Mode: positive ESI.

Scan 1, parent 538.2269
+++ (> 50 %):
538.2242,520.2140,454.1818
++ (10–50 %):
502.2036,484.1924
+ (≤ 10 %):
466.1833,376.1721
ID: Ion C21H36N3O13+, likely [M+H]+ of C21H35N3O13; structure open. Confidence 0.81. Retention time: 1106 s.
Ranked candidates for C21H35N3O13 [M+H]+: CC(C)C(NCC(=O)C(O)C(O)C(O)CO)C(=O)NC(CCC(=O)O)C(=O)NC(CCC(=O)O)C(=O)O (in silico) (17%); other (83%)
Annotated peaks: m/z 454.1818 C20H28N3O9+ loss of CH8O4; m/z 484.1924 C21H30N3O10+ loss of 3 H2O; m/z 502.2036 C21H32N3O11+ loss of 2 H2O; m/z 520.2140 C21H34N3O12+ loss of H2O; m/z 538.2242 precursor

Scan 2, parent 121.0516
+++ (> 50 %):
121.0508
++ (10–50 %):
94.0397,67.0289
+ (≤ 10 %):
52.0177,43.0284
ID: [M+H]+ of C5H4N4, probably Purine, c1ncc2nc[nH]c2n1. Confidence 0.86. Retention time: 1155 s.
Ranked candidates for C5H4N4 [M+H]+: Purine, c1ncc2nc[nH]c2n1 (86%); other (14%)
Annotated peaks: m/z 52.0177 C3H2N+ loss of C2H3N3; m/z 67.0289 C3H3N2+ loss of C2H2N2; m/z 94.0397 C4H4N3+ loss of HCN; m/z 121.0508 precursor

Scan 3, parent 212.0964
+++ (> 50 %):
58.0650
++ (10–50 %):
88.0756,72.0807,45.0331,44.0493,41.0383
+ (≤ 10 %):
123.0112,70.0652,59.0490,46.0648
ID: [M]+ of C7H18NO4S, probably C[N+](C)(CCO)CCCS(=O)(=O)[O-]. Class: Organic sulfonic acids and derivatives. Confidence 0.81. Retention time: 1102 s.
Ranked candidates for C7H17NO4S [M]+: C[N+](C)(CCO)CCCS(=O)(=O)[O-] (81%); other (19%)
Annotated peaks: m/z 41.0383 C3H5+; m/z 44.0493 C2H6N+; m/z 45.0331 C2H5O+; m/z 46.0648 C2H8N+; m/z 58.0650 C3H8N+ dimethyliminium; m/z 59.0490 C3H7O+; m/z 70.0652 C4H8N+; m/z 72.0807 C4H10N+; m/z 88.0756 C4H10NO+; m/z 123.0112 C3H7O3S+ loss of C4H11NO

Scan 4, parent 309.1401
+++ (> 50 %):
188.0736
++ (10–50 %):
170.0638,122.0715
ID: [M]+ of C14H21N4O2S, probably Cc1ncc(C[n+]2c(CCO)sc(CCO)c2C)c(N)n1. Class: Diazines. Confidence 0.74. Retention time: 1145 s.
Ranked candidates for C14H21N4O2S [M]+: Cc1ncc(C[n+]2c(CCO)sc(CCO)c2C)c(N)n1 (74%); other (26%)
Annotated peaks: m/z 122.0715 C6H8N3+ (piece *Cc1cnc(C)nc1N); m/z 170.0638 C8H12NOS+; m/z 188.0736 C8H14NO2S+

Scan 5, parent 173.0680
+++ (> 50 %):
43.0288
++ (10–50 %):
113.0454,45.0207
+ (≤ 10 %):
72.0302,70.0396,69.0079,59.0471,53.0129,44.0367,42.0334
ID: Ion C5H9N4O3+, likely [M+H]+ of C5H8N4O3; structure open. This scan alone may not settle the call. Confidence 0.82. Retention time: 1105 s.
Annotated peaks: m/z 42.0334 C2H4N+; m/z 53.0129 C2HN2+; m/z 69.0079 C2HN2O+

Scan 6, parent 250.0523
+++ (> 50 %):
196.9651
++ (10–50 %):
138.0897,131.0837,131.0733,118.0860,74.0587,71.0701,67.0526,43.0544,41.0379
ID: Ion formula C7H17KNO4S+; adduct and structure open. Another ion of the same compound would help confirm this. Retention time: 1134 s.

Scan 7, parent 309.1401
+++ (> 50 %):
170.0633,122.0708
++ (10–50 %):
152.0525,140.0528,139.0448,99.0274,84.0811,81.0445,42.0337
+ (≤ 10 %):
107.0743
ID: [M]+ of C14H21N4O2S; best candidate, uncertain: Cc1ncc(C[n+]2c(CCO)sc(CCO)c2C)c(N)n1. Class: Diazines. Confidence 0.58. Retention time: 1144 s.
Ranked candidates for C14H21N4O2S [M]+: Cc1ncc(C[n+]2c(CCO)sc(CCO)c2C)c(N)n1 (58%); Cc1ncc(C[n+]2c(C(C)O)sc(CCO)c2C)c(N)n1 (3%); other (39%)
Annotated peaks: m/z 42.0337 C2H4N+; m/z 81.0445 C4H5N2+; m/z 84.0811 C5H10N+; m/z 122.0708 C6H8N3+; m/z 139.0448 C7H9NS+•; m/z 140.0528 C7H10NS+; m/z 152.0525 C8H10NS+; m/z 170.0633 C8H12NOS+

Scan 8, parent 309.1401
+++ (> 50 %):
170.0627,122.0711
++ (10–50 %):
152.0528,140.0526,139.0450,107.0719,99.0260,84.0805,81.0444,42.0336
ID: [M]+ of C14H21N4O2S; best candidate, uncertain: Cc1ncc(C[n+]2c(CCO)sc(CCO)c2C)c(N)n1. Class: Diazines. Confidence 0.58. Retention time: 1146 s.
Ranked candidates for C14H21N4O2S [M]+: Cc1ncc(C[n+]2c(CCO)sc(CCO)c2C)c(N)n1 (58%); Cc1ncc(C[n+]2c(C(C)O)sc(CCO)c2C)c(N)n1 (3%); other (39%)
Annotated peaks: m/z 42.0336 C2H4N+; m/z 81.0444 C4H5N2+; m/z 84.0805 C5H10N+; m/z 99.0260 C5H7S+; m/z 107.0719 C7H9N+•; m/z 122.0711 C6H8N3+; m/z 139.0450 C7H9NS+•; m/z 140.0526 C7H10NS+; m/z 152.0528 C8H10NS+; m/z 170.0627 C8H12NOS+

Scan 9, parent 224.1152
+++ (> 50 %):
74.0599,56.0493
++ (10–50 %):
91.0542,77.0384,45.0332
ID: Low-mass fragments fit 91.0542 C7H7+, 77.0384 C6H5+, 74.0599 C3H8NO+, 56.0493 C3H6N+, 45.0332 C2H5O+. Tentative formulas, best first: C9H22NOS2+ (score 0.24, explains 76%). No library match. Retention time: 1137 s.

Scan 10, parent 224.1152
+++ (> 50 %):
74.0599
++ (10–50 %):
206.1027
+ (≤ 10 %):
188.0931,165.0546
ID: Mass differences fit H2O to 206.1027. Low-mass fragments fit 74.0599 C3H8NO+. No formula scored well. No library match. Retention time: 1123 s.

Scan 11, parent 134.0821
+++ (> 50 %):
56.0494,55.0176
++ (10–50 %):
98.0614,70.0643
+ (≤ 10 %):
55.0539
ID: [M+H]+ of C5H11NO3; best candidate, uncertain: 5-amino-4-hydroxypentanoic acid, NCC(O)CCC(=O)O. Confidence 0.52. Retention time: 1113 s.
Ranked candidates for C5H11NO3 [M+H]+: 5-amino-4-hydroxypentanoic acid, NCC(O)CCC(=O)O (52%); 5-amino-5-hydroxypentanoic acid, NC(O)CCCC(=O)O (21%); 4-amino-4-hydroxy-3-methylbutanoic acid, CC(CC(=O)O)C(N)O (4%); other (23%)
Annotated peaks: m/z 55.0176 C3H3O+ loss of C2H9NO2; m/z 55.0539 C4H7+ loss of CH5NO3; m/z 56.0494 C3H6N+ loss of C2H6O3; m/z 70.0643 C4H8N+ loss of CH2O2 + H2O

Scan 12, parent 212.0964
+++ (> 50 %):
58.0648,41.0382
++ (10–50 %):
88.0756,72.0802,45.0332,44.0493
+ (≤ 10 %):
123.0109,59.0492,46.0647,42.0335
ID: [M]+ of C7H18NO4S, probably C[N+](C)(CCO)CCCS(=O)(=O)[O-]. Class: Organic sulfonic acids and derivatives. Confidence 0.81. Retention time: 1159 s.
Ranked candidates for C7H17NO4S [M]+: C[N+](C)(CCO)CCCS(=O)(=O)[O-] (81%); other (19%)
Annotated peaks: m/z 41.0382 C3H5+; m/z 42.0335 C2H4N+; m/z 44.0493 C2H6N+; m/z 45.0332 C2H5O+; m/z 46.0647 C2H8N+; m/z 58.0648 C3H8N+ dimethyliminium; m/z 59.0492 C3H7O+; m/z 72.0802 C4H10N+; m/z 88.0756 C4H10NO+; m/z 123.0109 C3H7O3S+ loss of C4H11NO

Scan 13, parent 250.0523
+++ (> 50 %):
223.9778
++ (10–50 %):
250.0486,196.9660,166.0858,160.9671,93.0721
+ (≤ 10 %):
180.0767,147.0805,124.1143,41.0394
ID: Likely inorganic or metal-containing ion. This scan alone may not settle the call. Confidence 0.78. Retention time: 1135 s.

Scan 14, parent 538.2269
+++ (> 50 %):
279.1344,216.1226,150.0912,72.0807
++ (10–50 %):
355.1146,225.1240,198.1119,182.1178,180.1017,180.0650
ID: Ion C21H36N3O13+, likely [M+H]+ of C21H35N3O13; structure open. This scan alone may not settle the call. Confidence 0.75. Retention time: 1104 s.
Ranked candidates for C21H35N3O13 [M+H]+: CC(C)C(NCC(=O)C(O)C(O)C(O)CO)C(=O)NC(CCC(=O)O)C(=O)NC(CCC(=O)O)C(=O)O (in silico) (12%); other (88%)
Annotated peaks: m/z 72.0807 C4H10N+; m/z 150.0912 C9H12NO+; m/z 180.0650 C9H10NO3+; m/z 180.1017 C10H14NO2+; m/z 182.1178 C10H16NO2+; m/z 198.1119 C10H16NO3+; m/z 216.1226 C10H18NO4+; m/z 279.1344 C14H19N2O4+

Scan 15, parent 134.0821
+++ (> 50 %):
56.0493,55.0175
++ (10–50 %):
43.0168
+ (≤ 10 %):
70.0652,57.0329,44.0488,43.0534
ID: [M+H]+ of C5H11NO3; best candidate, uncertain: 5-amino-4-hydroxypentanoic acid, NCC(O)CCC(=O)O. Confidence 0.51. Retention time: 1114 s.
Ranked candidates for C5H11NO3 [M+H]+: 5-amino-4-hydroxypentanoic acid, NCC(O)CCC(=O)O (51%); 5-amino-5-hydroxypentanoic acid, NC(O)CCCC(=O)O (21%); 4-amino-4-hydroxy-3-methylbutanoic acid, CC(CC(=O)O)C(N)O (4%); other (24%)
Annotated peaks: m/z 43.0168 C2H3O+ loss of C3H9NO2; m/z 43.0534 C3H7+ loss of C2H5NO3; m/z 44.0488 C2H6N+ loss of C3H6O3; m/z 55.0175 C3H3O+ loss of C2H9NO2; m/z 56.0493 C3H6N+ loss of C2H6O3; m/z 57.0329 C3H5O+ loss of C2H7NO2; m/z 70.0652 C4H8N+ loss of CH2O2 + H2O

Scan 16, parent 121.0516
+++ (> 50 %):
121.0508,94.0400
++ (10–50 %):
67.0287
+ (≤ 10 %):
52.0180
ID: [M+H]+ of C5H4N4, probably Purine, c1ncc2nc[nH]c2n1. Confidence 0.86. Retention time: 1122 s.
Ranked candidates for C5H4N4 [M+H]+: Purine, c1ncc2nc[nH]c2n1 (86%); other (14%)
Annotated peaks: m/z 52.0180 C3H2N+ loss of C2H3N3; m/z 67.0287 C3H3N2+ loss of C2H2N2; m/z 94.0400 C4H4N3+ loss of HCN; m/z 121.0508 precursor

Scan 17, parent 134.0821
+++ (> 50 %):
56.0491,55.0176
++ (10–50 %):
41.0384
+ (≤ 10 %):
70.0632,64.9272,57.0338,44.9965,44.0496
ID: [M+H]+ of C5H11NO3; best candidate, uncertain: 5-amino-4-hydroxypentanoic acid, NCC(O)CCC(=O)O. Class: Carboxylic acids and derivatives. Confidence 0.50. Retention time: 1110 s.
Ranked candidates for C5H11NO3 [M+H]+: 5-amino-4-hydroxypentanoic acid, NCC(O)CCC(=O)O (50%); 5-amino-5-hydroxypentanoic acid, NC(O)CCCC(=O)O (21%); 4-amino-4-hydroxy-3-methylbutanoic acid, CC(CC(=O)O)C(N)O (4%); other (25%)
Annotated peaks: m/z 41.0384 C3H5+ loss of C2H7NO3; m/z 44.0496 C2H6N+ loss of C3H6O3; m/z 44.9965 CHO2+ loss of C4H11NO; m/z 55.0176 C3H3O+ loss of C2H9NO2; m/z 56.0491 C3H6N+ loss of C2H6O3; m/z 57.0338 C3H5O+ loss of C2H7NO2

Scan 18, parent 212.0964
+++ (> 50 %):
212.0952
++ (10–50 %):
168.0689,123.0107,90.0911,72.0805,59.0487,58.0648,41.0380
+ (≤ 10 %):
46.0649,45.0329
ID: Ion formula C7H18NO4S+; adduct and structure open. Confidence 1.00. Retention time: 1162 s.
Ranked candidates for C7H17NO4S [M+H]+: C[N+](C)(CCO)CCCS(=O)(=O)[O-] (30%); other (70%)
Annotated peaks: m/z 41.0380 C3H5+; m/z 45.0329 C2H5O+; m/z 46.0649 C2H8N+; m/z 58.0648 C3H8N+; m/z 59.0487 C3H7O+; m/z 72.0805 C4H10N+; m/z 90.0911 C4H12NO+; m/z 123.0107 C3H7O3S+ loss of C4H11NO; m/z 168.0689 C5H14NO3S+ loss of C2H4O; m/z 212.0952 precursor

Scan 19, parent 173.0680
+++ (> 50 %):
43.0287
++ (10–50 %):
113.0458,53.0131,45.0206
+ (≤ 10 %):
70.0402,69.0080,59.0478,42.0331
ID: Ion C5H9N4O3+, likely [M+H]+ of C5H8N4O3; structure open. This scan alone may not settle the call. Confidence 0.82. Retention time: 1109 s.
Annotated peaks: m/z 42.0331 C2H4N+; m/z 53.0131 C2HN2+; m/z 69.0080 C2HN2O+

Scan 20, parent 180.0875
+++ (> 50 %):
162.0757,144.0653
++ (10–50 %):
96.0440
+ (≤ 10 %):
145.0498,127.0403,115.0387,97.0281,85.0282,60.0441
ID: Likely Glucosamine, NC1C(O)OC(CO)C(O)C1O or a close isomer (C6H13NO5, [M+H]+). Class: Organooxygen compounds. Confidence 0.71. Retention time: 1138 s.
Ranked candidates for C6H13NO5 [M+H]+: Glucosamine, NC1C(O)OC(CO)C(O)C1O (46%); 3-amino-3-deoxy-glucopyranose, NC1C(O)C(O)OC(CO)C1O (17%); 2-amino-3,4,5,6-tetrahydroxyhexanal, NC(C=O)C(O)C(O)C(O)CO (7%); 1-amino-3,4,5,6-tetrahydroxyhexan-2-one, NCC(=O)C(O)C(O)C(O)CO (6%); other (24%)
Annotated peaks: m/z 60.0441 C2H6NO+; m/z 85.0282 C4H5O2+ loss of C2H9NO3; m/z 96.0440 C5H6NO+ loss of CH8O4; m/z 97.0281 C5H5O2+ loss of CH9NO3; m/z 115.0387 C5H7O3+ loss of CH7NO2; m/z 144.0653 C6H10NO3+ loss of 2 H2O; m/z 145.0498 C6H9O4+ loss of H2O + NH3; m/z 162.0757 C6H12NO4+ loss of H2O

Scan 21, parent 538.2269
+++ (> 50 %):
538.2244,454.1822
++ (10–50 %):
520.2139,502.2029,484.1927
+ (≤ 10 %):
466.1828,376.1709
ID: Ion C21H36N3O13+, likely [M+H]+ of C21H35N3O13; structure open. Confidence 0.81. Retention time: 1103 s.
Ranked candidates for C21H35N3O13 [M+H]+: CC(C)C(NCC(=O)C(O)C(O)C(O)CO)C(=O)NC(CCC(=O)O)C(=O)NC(CCC(=O)O)C(=O)O (in silico) (17%); other (83%)
Annotated peaks: m/z 376.1709 C15H26N3O8+; m/z 454.1822 C20H28N3O9+ loss of CH8O4; m/z 484.1927 C21H30N3O10+ loss of 3 H2O; m/z 502.2029 C21H32N3O11+ loss of 2 H2O; m/z 520.2139 C21H34N3O12+ loss of H2O; m/z 538.2244 precursor

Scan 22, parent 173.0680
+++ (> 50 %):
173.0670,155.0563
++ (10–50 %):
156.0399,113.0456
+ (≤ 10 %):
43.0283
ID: Ion C5H9N4O3+, likely [M+H]+ of C5H8N4O3; structure open. Confidence 0.89. Retention time: 1108 s.
Annotated peaks: m/z 155.0563 C5H7N4O2+ loss of H2O; m/z 156.0399 C5H6N3O3+ loss of NH3; m/z 173.0670 precursor

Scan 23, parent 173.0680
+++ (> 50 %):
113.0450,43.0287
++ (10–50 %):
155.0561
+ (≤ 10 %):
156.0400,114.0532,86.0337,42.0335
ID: Ion C5H9N4O3+, likely [M+H]+ of C5H8N4O3; structure open. Confidence 0.88. Retention time: 1105 s.
Annotated peaks: m/z 42.0335 C2H4N+; m/z 155.0561 C5H7N4O2+ loss of H2O; m/z 156.0400 C5H6N3O3+ loss of NH3

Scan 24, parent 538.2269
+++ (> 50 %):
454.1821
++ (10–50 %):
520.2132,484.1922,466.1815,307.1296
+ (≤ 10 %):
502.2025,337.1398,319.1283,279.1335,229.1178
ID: Ion C21H36N3O13+, likely [M+H]+ of C21H35N3O13; structure open. Confidence 0.80. Retention time: 1103 s.
Ranked candidates for C21H35N3O13 [M+H]+: CC(C)C(NCC(=O)C(O)C(O)C(O)CO)C(=O)NC(CCC(=O)O)C(=O)NC(CCC(=O)O)C(=O)O (in silico) (17%); other (83%)
Annotated peaks: m/z 229.1178 C10H17N2O4+; m/z 279.1335 C14H19N2O4+; m/z 454.1821 C20H28N3O9+ loss of CH8O4; m/z 466.1815 C21H28N3O9+ loss of H8O4; m/z 484.1922 C21H30N3O10+ loss of 3 H2O; m/z 502.2025 C21H32N3O11+ loss of 2 H2O; m/z 520.2132 C21H34N3O12+ loss of H2O

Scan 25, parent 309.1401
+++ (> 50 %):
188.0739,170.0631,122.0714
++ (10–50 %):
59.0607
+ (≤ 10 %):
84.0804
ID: [M]+ of C14H21N4O2S, probably Cc1ncc(C[n+]2c(CCO)sc(CCO)c2C)c(N)n1. Class: Diazines. Confidence 0.74. Retention time: 1145 s.
Ranked candidates for C14H21N4O2S [M]+: Cc1ncc(C[n+]2c(CCO)sc(CCO)c2C)c(N)n1 (74%); other (26%)
Annotated peaks: m/z 59.0607 C2H7N2+; m/z 84.0804 C5H10N+; m/z 122.0714 C6H8N3+ (piece *Cc1cnc(C)nc1N); m/z 170.0631 C8H12NOS+; m/z 188.0739 C8H14NO2S+

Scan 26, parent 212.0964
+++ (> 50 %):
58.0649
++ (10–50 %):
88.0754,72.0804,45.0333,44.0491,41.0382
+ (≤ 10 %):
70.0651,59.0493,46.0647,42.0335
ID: [M]+ of C7H18NO4S, probably C[N+](C)(CCO)CCCS(=O)(=O)[O-]. Class: Organic sulfonic acids and derivatives. Confidence 0.81. Retention time: 1129 s.
Ranked candidates for C7H17NO4S [M]+: C[N+](C)(CCO)CCCS(=O)(=O)[O-] (81%); other (19%)
Annotated peaks: m/z 41.0382 C3H5+; m/z 42.0335 C2H4N+; m/z 44.0491 C2H6N+; m/z 45.0333 C2H5O+; m/z 46.0647 C2H8N+; m/z 58.0649 C3H8N+ dimethyliminium; m/z 59.0493 C3H7O+; m/z 70.0651 C4H8N+; m/z 72.0804 C4H10N+; m/z 88.0754 C4H10NO+

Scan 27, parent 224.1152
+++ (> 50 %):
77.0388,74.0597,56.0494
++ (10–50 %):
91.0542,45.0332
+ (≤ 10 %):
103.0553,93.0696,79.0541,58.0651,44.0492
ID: Low-mass fragments fit 93.0696 C7H9+, 91.0542 C7H7+, 77.0388 C6H5+, 74.0597 C3H8NO+, 56.0494 C3H6N+, 45.0332 C2H5O+. Tentative formulas, best first: C9H22NOS2+ (score 0.15, explains 84%). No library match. Retention time: 1124 s.

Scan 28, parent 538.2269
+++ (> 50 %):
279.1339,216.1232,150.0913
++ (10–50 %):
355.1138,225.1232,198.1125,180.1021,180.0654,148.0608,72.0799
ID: Ion C21H36N3O13+, likely [M+H]+ of C21H35N3O13; structure open. This scan alone may not settle the call. Confidence 0.75. Retention time: 1107 s.
Ranked candidates for C21H35N3O13 [M+H]+: CC(C)C(NCC(=O)C(O)C(O)C(O)CO)C(=O)NC(CCC(=O)O)C(=O)NC(CCC(=O)O)C(=O)O (in silico) (12%); other (88%)
Annotated peaks: m/z 72.0799 C4H10N+; m/z 148.0608 C5H10NO4+; m/z 150.0913 C9H12NO+; m/z 180.0654 C9H10NO3+; m/z 180.1021 C10H14NO2+; m/z 198.1125 C10H16NO3+; m/z 216.1232 C10H18NO4+; m/z 225.1232 C11H17N2O3+; m/z 279.1339 C14H19N2O4+

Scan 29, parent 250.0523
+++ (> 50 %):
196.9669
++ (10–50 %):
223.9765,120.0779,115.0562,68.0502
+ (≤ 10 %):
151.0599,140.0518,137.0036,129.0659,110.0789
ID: Likely inorganic or metal-containing ion. This scan alone may not settle the call. Confidence 0.78. Retention time: 1136 s.

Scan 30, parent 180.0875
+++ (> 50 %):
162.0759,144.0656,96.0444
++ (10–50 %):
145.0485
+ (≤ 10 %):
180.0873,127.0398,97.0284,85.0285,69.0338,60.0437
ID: Likely Glucosamine, NC1C(O)OC(CO)C(O)C1O or a close isomer (C6H13NO5, [M+H]+). Class: Organooxygen compounds. Confidence 0.71. Retention time: 1141 s.
Ranked candidates for C6H13NO5 [M+H]+: Glucosamine, NC1C(O)OC(CO)C(O)C1O (46%); 3-amino-3-deoxy-glucopyranose, NC1C(O)C(O)OC(CO)C1O (17%); 2-amino-3,4,5,6-tetrahydroxyhexanal, NC(C=O)C(O)C(O)C(O)CO (7%); 1-amino-3,4,5,6-tetrahydroxyhexan-2-one, NCC(=O)C(O)C(O)C(O)CO (6%); other (24%)
Annotated peaks: m/z 60.0437 C2H6NO+; m/z 69.0338 C4H5O+; m/z 85.0285 C4H5O2+ loss of C2H9NO3; m/z 96.0444 C5H6NO+ loss of CH8O4; m/z 97.0284 C5H5O2+ loss of CH9NO3; m/z 144.0656 C6H10NO3+ loss of 2 H2O; m/z 145.0485 C6H9O4+ loss of H2O + NH3; m/z 162.0759 C6H12NO4+ loss of H2O; m/z 180.0873 precursor

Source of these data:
Source: Mus musculus
Instrument: Agilent 6545 series quadrupole
Sample: time: day 14; strain: C57BL/6; mouse group: C; material: feces
Title: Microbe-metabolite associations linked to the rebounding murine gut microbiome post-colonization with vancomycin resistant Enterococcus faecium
